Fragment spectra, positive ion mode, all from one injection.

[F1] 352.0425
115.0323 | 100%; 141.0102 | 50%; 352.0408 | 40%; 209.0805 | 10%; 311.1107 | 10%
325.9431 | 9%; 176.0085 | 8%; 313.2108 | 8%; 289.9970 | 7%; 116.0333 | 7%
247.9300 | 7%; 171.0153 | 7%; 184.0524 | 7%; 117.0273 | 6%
Tentatively Meloxicam, Cc1cnc(NC(=O)C2=C(O)c3ccccc3S(=O)(=O)N2C)s1 (C14H13N3O4S2, [M+H]+). Observed at 4.7 min.
Peak assignments: 115.0323 C4H7N2S+ | 184.0524 C7H10N3OS+ | 352.0408 precursor
Candidates for C14H13N3O4S2 [M+H]+, with the chance of each: Meloxicam, Cc1cnc(NC(=O)C2=C(O)c3ccccc3S(=O)(=O)N2C)s1: 82% | something else: 18%

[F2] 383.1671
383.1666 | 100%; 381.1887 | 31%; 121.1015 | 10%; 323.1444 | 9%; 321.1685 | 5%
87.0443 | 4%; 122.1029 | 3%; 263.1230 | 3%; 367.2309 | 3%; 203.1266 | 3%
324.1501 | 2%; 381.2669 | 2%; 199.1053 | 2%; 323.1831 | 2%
Ion formula probably C17H28NaO8+. Observed at 4.7 min.

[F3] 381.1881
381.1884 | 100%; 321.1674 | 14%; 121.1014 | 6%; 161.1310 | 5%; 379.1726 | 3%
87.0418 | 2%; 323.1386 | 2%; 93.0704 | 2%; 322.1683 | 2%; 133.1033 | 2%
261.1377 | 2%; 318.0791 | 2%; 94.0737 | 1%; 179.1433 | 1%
Ion formula probably C18H30NaO7+. Observed at 4.7 min.
Peak assignments: 93.0704 C7H9+ | 121.1014 C9H13+ | 179.1433 C12H19O+ | 321.1674 C16H26NaO5+ (C2H4O2 lost) | 381.1884 precursor

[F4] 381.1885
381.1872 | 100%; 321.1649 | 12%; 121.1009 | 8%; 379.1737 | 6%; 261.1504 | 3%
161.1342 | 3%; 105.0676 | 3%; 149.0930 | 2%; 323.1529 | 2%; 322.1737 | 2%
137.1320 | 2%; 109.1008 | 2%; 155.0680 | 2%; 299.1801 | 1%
Ion formula probably C18H30NaO7+. Observed at 4.7 min.
Peak assignments: 109.1008 C8H13+ | 121.1009 C9H13+ | 137.1320 C10H17+ | 149.0930 C8H14NaO+ | 155.0680 C6H12NaO3+ | 321.1649 C16H26NaO5+ (C2H4O2 lost) | 381.1872 precursor

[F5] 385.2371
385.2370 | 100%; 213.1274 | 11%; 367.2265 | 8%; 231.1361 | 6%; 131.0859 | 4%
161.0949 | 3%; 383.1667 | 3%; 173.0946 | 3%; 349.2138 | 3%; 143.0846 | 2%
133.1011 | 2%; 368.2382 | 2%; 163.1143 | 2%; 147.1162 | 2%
C24H33O4+; most likely C24H32O4 as [M+H]+. No structure assigned. Observed at 4.8 min.
Peak assignments: 131.0859 C10H11+ | 133.1011 C10H13+ | 143.0846 C11H11+ | 147.1162 C11H15+ | 161.0949 C11H13O+ | 213.1274 C15H17O+ | 349.2138 C24H29O2+ (2 H2O lost) | 367.2265 C24H31O3+ (H2O lost) | 385.2370 precursor
Candidates for C24H32O4 [M+H]+, with the chance of each: CC12CCC(=O)C=C1C=CC1C2CCC2(C)C1C1CCC1C2(O)CCC(=O)O: 26% | CC(CCC(=O)O)C1CCC2C3C=CC4=CC(=O)CCC4(C)C3CC(=O)C12C: 22% | CCC1CC2=CC(=O)CCC2(C)C2C3OC3C3(C)C(CCC34CCC(=O)O4)C12: 4% | CC12CCC(=O)C=C1C1CC1C1C2CCC2(C)C1C1CC1C2(O)CCC(=O)O: 4% | something else: 44%

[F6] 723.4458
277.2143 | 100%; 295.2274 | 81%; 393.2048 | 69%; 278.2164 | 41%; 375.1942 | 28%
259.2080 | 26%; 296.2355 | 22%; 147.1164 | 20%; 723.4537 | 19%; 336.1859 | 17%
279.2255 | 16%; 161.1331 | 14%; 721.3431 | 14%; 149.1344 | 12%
Fragments with one fitting formula: 161.1331 C12H17+, 147.1164 C11H15+. No confident formula. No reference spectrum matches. Observed at 4.8 min.

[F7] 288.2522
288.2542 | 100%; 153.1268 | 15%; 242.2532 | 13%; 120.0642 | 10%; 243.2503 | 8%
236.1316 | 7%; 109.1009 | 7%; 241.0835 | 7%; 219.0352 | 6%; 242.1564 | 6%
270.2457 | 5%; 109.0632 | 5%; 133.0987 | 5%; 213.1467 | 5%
Ion formula probably C16H34NO3+. Observed at 4.8 min.

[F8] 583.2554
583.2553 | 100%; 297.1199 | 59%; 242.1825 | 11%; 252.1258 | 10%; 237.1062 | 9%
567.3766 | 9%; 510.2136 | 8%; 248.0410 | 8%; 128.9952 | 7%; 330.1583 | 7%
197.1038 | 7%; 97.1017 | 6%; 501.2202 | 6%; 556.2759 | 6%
Ion formula probably C33H35N4O6+. Observed at 4.8 min.
Peak assignments: 97.1017 C7H13+ | 197.1038 C8H13N4O2+ | 237.1062 C8H17N2O6+ | 248.0410 C11H8N2O5+• | 252.1258 C16H16N2O+• | 297.1199 C12H17N4O5+ | 330.1583 C21H20N3O+ | 510.2136 C31H30N2O5+• | 583.2553 precursor

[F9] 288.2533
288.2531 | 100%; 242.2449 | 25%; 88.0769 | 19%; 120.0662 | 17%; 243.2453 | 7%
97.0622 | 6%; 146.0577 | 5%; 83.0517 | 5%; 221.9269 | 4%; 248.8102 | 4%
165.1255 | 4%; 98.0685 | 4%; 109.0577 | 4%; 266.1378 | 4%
C16H34NO3+; most likely C16H33NO3 as [M+H]+. No structure assigned. Observed at 4.8 min.

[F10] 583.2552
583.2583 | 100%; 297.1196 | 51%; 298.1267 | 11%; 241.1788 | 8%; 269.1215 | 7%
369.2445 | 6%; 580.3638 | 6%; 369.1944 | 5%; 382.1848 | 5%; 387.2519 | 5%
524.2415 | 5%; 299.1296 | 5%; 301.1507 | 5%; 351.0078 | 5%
Ion formula probably C33H35N4O6+. Observed at 4.8 min.
Peak assignments: 241.1788 C14H25O3+ | 297.1196 C12H17N4O5+ | 301.1507 C12H21N4O5+ | 369.1944 C25H25N2O+ | 369.2445 C27H31N+• | 387.2519 C25H31N4+ | 583.2583 precursor

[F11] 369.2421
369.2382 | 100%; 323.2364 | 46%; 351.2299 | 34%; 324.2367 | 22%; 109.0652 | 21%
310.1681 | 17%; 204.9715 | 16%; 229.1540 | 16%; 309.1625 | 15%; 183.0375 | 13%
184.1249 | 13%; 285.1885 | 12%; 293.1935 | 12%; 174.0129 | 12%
Mass differences fit H2O to 351.2299, CH2O2 to 323.2364, C3H9N to 310.1681. Fragments with one fitting formula: 109.0652 C7H9O+. No confident formula. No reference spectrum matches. Observed at 4.9 min.

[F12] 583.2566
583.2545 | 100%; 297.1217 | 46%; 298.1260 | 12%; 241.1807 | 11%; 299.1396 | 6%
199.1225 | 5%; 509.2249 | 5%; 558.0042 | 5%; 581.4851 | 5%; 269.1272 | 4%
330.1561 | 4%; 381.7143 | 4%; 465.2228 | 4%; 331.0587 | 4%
C33H35N4O6+; most likely C33H34N4O6 as [M+H]+. No structure assigned. Observed at 4.9 min.
Peak assignments: 199.1225 C13H15N2+ | 241.1807 C14H25O3+ | 269.1272 C16H17N2O2+ | 297.1217 C17H17N2O3+ | 299.1396 C17H19N2O3+ | 331.0587 C20H11O5+ | 583.2545 precursor

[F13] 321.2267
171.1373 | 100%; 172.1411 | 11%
[M+H]+ of C16H32O6, probably 2-[2-[2-(2-hydroxyethoxy)ethoxy]ethoxy]ethyl octanoate, CCCCCCCC(=O)OCCOCCOCCOCCO. A better scan would help confirm this. Observed at 4.9 min.
Peak assignments: 171.1373 C10H19O2+ (piece *CCOC(=O)CCCCCCC)
Candidates for C16H32O6 [M+H]+, with the chance of each: 2-[2-[2-(2-hydroxyethoxy)ethoxy]ethoxy]ethyl octanoate, CCCCCCCC(=O)OCCOCCOCCOCCO: 73% | something else: 27%

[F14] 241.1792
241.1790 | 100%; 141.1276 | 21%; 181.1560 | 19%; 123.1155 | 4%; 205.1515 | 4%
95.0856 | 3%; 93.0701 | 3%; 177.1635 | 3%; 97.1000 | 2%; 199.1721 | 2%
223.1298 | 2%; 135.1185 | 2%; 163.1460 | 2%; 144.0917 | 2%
The ion is C14H25O3+. A better scan would help confirm this. Observed at 4.9 min.
Peak assignments: 93.0701 C7H9+ | 95.0856 C7H11+ | 97.1000 C7H13+ | 141.1276 C9H17O+ | 177.1635 C13H21+ (CH2O2 + H2O lost) | 241.1790 precursor

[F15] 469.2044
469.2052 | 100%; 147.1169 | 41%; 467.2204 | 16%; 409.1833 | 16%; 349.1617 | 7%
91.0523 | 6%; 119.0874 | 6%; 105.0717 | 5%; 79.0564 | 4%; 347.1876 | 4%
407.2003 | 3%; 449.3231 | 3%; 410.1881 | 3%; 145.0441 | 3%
Ion formula probably C21H34NaO10+. A better scan would help confirm this. Observed at 4.9 min.
Peak assignments: 147.1169 C11H15+ | 349.1617 C17H26NaO6+ | 409.1833 C19H30NaO8+ (C2H4O2 lost) | 469.2052 precursor

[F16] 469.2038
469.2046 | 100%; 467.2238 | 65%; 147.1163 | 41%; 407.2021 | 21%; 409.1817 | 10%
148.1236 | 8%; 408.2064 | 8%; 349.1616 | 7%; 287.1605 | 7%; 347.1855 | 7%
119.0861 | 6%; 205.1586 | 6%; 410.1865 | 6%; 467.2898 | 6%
Ion formula probably C21H34NaO10+. A better scan would help confirm this. Observed at 5.0 min.
Peak assignments: 119.0861 C9H11+ | 147.1163 C11H15+ | 148.1236 C11H16+• | 205.1586 C14H21O+ | 287.1605 C16H24NaO3+ | 347.1855 C20H27O5+ | 349.1616 C17H26NaO6+ | 407.2021 C20H32NaO7+ (CH2O3 lost) | 409.1817 C19H30NaO8+ (C2H4O2 lost) | 469.2046 precursor

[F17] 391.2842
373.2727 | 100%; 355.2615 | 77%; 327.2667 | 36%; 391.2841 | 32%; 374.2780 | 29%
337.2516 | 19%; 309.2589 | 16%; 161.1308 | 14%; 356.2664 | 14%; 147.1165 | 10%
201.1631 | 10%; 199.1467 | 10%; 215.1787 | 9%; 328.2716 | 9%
Tentatively 12-Ketolithocholic acid, CC(CCC(=O)O)C1CCC2C3CCC4CC(O)CCC4(C)C3CC(=O)C12C (C24H38O4, [M+H]+). Class: Steroids and steroid derivatives. Observed at 5.0 min.
Peak assignments: 147.1165 C11H15+ | 199.1467 C15H19+ | 201.1631 C15H21+ | 215.1787 C16H23+ | 309.2589 C23H33+ (CH6O4 lost) | 327.2667 C23H35O+ (CH2O2 + H2O lost) | 337.2516 C24H33O+ (3 H2O lost) | 355.2615 C24H35O2+ (2 H2O lost) | 373.2727 C24H37O3+ (H2O lost) | 391.2841 precursor
Candidates for C24H38O4 [M+H]+, with the chance of each: 12-Ketolithocholic acid, CC(CCC(=O)O)C1CCC2C3CCC4CC(O)CCC4(C)C3CC(=O)C12C: 58% | CC(CCC(=O)O)C1CCC2C3CCC4CCCCC4(C)C3C(=O)C(O)C12C: 7% | 3beta-Hydroxy-11-oxo-5beta-cholan-24-oic Acid, CC(CCC(=O)O)C1CCC2C3CCC4CC(O)CCC4(C)C3C(=O)CC12C: 4% | 3a,7k-chenodeoxy-cholic-acid, CC(CCC(=O)O)C1CCC2C3C(=O)CC4CC(O)CCC4(C)C3CCC12C: 4% | 7beta-Hydroxy-12-oxo-5beta-cholan-24-oic Acid, CC(CCC(=O)O)C1CCC2C3C(O)CC4CCCCC4(C)C3CC(=O)C12C: 4% | something else: 23%

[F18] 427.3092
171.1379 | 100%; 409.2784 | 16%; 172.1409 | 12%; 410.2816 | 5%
Candidate ion formulas, none certain: C22H43N4O2S+, score 0.28; C25H39N4O2+, score 0.18. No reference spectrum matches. Observed at 5.0 min.

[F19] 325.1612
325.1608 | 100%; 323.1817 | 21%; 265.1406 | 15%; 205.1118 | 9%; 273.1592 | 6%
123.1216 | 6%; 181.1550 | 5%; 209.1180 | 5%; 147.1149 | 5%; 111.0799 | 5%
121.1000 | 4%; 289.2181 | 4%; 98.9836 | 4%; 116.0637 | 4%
Ion formula probably C15H26NaO6+. A better scan would help confirm this. Observed at 5.0 min.

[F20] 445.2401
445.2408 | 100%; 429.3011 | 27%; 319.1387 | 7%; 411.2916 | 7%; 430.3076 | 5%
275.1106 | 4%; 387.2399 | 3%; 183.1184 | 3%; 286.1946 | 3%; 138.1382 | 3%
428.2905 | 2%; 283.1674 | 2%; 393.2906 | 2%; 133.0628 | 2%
Ion formula probably C20H38NaO9+. A better scan would help confirm this. Observed at 5.0 min.

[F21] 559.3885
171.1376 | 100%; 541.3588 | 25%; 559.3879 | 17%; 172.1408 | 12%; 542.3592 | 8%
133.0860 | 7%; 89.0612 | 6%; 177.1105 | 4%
Fragments with one fitting formula: 133.0860 C6H13O3+. Candidate ion formulas, none certain: C36H51N2O3+, score 0.56; C31H51N4O5+, score 0.11. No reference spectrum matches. Observed at 5.0 min.

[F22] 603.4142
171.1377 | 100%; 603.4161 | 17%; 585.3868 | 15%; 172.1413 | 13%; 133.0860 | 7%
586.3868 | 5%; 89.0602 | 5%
Candidate ion formulas, none certain: C38H55N2O4+, score 0.53. If C38H55N2O4+: assigned ions: 586.3868 C38H52NO4+, 171.1377 C10H19O2+. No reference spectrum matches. Observed at 5.0 min.

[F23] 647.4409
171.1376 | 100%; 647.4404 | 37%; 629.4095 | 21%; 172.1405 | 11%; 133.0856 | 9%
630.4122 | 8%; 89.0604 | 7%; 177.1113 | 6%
Fragments with one fitting formula: 89.0604 C4H9O2+. Candidate ion formulas, none certain: C40H59N2O5+, score 0.47. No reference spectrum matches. Observed at 5.1 min.

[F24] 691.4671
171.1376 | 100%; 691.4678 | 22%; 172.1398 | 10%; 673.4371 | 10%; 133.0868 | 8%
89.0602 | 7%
Tentatively CCCCCCCC(=O)OCCOCCOCCOCCOCCOCCOCCOCCOCCOCCOCCOCCO (C32H64O14, [M+NH4]+). The selected precursor is its M+1 isotope peak. Observed at 5.1 min.

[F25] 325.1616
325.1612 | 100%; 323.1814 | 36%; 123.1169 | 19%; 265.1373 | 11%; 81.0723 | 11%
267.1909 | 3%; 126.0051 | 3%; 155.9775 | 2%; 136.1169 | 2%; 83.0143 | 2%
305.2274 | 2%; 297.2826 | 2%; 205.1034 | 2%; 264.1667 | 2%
Ion formula probably C15H26NaO6+. A better scan would help confirm this. Observed at 5.1 min.

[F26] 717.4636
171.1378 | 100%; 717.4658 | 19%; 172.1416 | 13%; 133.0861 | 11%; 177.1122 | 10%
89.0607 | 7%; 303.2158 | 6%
[M+H]+ of C34H68O15, probably CCCCCCCC(=O)OCCOCCOCCOCCOCCOCCOCCOCCOCCOCCOCCOCCOCCO. Class: Fatty Acyls. Observed at 5.1 min.
Peak assignments: 133.0861 C6H13O3+ (piece *CCOCCOCCO) | 171.1378 C10H19O2+ (piece *CCOC(=O)CCCCCCC) | 177.1122 C8H17O4+ (piece *CCOCCOCCOCCO) | 303.2158 C16H31O5+ (piece *CCOCCOCCOCCOC(=O)CCCCCCC) | 717.4658 precursor
Candidates for C34H68O15 [M+H]+, with the chance of each: CCCCCCCC(=O)OCCOCCOCCOCCOCCOCCOCCOCCOCCOCCOCCOCCOCCO: 75% | something else: 25%

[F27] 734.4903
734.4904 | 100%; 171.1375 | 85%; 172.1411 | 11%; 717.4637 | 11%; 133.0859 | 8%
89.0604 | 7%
[M+NH4]+ of C34H68O15, probably CCCCCCCC(=O)OCCOCCOCCOCCOCCOCCOCCOCCOCCOCCOCCOCCOCCO. Observed at 5.1 min.
Peak assignments: 89.0604 C4H9O2+ (piece *CCOCCO) | 133.0859 C6H13O3+ (piece *CCOCCOCCO) | 171.1375 C10H19O2+ (piece *CCOC(=O)CCCCCCC) | 717.4637 C34H69O15+ (NH3 lost) | 734.4904 precursor
Candidates for C34H68O15 [M+NH4]+, with the chance of each: CCCCCCCC(=O)OCCOCCOCCOCCOCCOCCOCCOCCOCCOCCOCCOCCOCCO: 74% | CCCCC(CC)C(=O)OCCOCCOCCOCCOCCOCCOCCOCCOCCOCCOCCOCCOCCO: 4% | something else: 22%

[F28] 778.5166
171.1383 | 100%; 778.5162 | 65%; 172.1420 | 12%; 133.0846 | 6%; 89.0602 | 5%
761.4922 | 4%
[M+NH4]+ of C36H72O16, probably CCCCCCCC(=O)OCCOCCOCCOCCOCCOCCOCCOCCOCCOCCOCCOCCOCCOCCO. Class: Fatty Acyls. Observed at 5.1 min.
Peak assignments: 89.0602 C4H9O2+ (piece *CCOCCO) | 171.1383 C10H19O2+ (piece *CCOC(=O)CCCCCCC) | 761.4922 C36H73O16+ (NH3 lost) | 778.5162 precursor
Candidates for C36H72O16 [M+NH4]+, with the chance of each: CCCCCCCC(=O)OCCOCCOCCOCCOCCOCCOCCOCCOCCOCCOCCOCCOCCOCCO: 71% | CCCCC(CC)C(=O)OCCOCCOCCOCCOCCOCCOCCOCCOCCOCCOCCOCCOCCOCCO: 4% | something else: 25%

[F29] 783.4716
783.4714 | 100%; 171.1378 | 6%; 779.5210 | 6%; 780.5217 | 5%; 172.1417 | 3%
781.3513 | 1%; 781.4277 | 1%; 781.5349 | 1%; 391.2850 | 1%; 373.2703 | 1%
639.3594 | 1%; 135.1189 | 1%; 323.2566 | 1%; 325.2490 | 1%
C36H72NaO16+; most likely C36H72O16 as [M+Na]+. No structure assigned. Observed at 5.1 min.

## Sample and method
Sample origin: Homo sapiens
Acquired on: maXis
Study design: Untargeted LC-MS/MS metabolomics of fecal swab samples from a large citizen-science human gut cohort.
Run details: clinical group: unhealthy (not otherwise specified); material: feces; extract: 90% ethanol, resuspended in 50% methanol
Study: AmericanGut3K dataset
Keywords: Fecal
Accession: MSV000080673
